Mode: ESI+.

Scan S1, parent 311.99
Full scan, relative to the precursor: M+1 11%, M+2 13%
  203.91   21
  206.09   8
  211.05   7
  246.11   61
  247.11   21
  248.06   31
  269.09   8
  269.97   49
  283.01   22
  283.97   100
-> Reads as inorganic or metal-containing ion. This scan alone may not settle the call. Estimated probability 0.78. Eluted at 164 s. Energy setting: 35.

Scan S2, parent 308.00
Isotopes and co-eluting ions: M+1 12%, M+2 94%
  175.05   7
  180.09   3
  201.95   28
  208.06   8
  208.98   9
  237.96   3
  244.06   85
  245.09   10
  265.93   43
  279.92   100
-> Reads as inorganic or metal-containing ion. Estimated probability 0.80. Eluted at 164 s. Energy setting: 35.

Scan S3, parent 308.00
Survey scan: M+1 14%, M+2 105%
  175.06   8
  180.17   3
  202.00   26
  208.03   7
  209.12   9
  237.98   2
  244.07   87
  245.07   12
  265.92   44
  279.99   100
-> Reads as inorganic or metal-containing ion. This scan alone may not settle the call. Estimated probability 0.78. Eluted at 166 s. Energy setting: 35.

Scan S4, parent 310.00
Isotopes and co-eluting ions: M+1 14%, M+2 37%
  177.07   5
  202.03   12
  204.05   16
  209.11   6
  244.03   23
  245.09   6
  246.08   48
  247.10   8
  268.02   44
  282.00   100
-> Reads as inorganic or metal-containing ion. This scan alone may not settle the call. Estimated probability 0.78. Eluted at 166 s. Energy setting: 35.

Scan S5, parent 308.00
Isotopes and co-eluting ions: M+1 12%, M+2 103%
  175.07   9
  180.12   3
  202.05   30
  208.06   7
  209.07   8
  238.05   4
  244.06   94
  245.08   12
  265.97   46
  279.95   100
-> Reads as inorganic or metal-containing ion. This scan alone may not settle the call. Estimated probability 0.78. Eluted at 167 s. Energy setting: 35.

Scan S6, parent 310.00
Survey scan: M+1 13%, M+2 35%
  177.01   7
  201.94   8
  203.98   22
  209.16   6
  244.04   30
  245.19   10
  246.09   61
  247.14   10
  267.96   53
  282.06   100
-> Reads as inorganic or metal-containing ion. This scan alone may not settle the call. Estimated probability 0.78. Eluted at 168 s. Energy setting: 35.

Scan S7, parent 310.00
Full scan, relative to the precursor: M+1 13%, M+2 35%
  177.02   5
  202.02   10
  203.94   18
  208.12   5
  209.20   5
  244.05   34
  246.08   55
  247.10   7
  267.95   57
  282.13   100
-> Reads as inorganic or metal-containing ion. This scan alone may not settle the call. Estimated probability 0.78. Eluted at 169 s. Energy setting: 35.

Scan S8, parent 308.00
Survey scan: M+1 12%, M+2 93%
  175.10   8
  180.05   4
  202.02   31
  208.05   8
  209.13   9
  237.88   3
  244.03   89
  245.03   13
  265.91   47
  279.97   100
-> Reads as inorganic or metal-containing ion. Estimated probability 0.80. Eluted at 170 s. Energy setting: 35.

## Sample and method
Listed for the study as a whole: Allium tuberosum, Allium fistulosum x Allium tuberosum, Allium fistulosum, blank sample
Acquired on: LTQ-FT (Thermo Fisher Scientific)
Sample metadata: tissue: leaf; organism: Allium tuberosum; cultivar: Kinumidori
Data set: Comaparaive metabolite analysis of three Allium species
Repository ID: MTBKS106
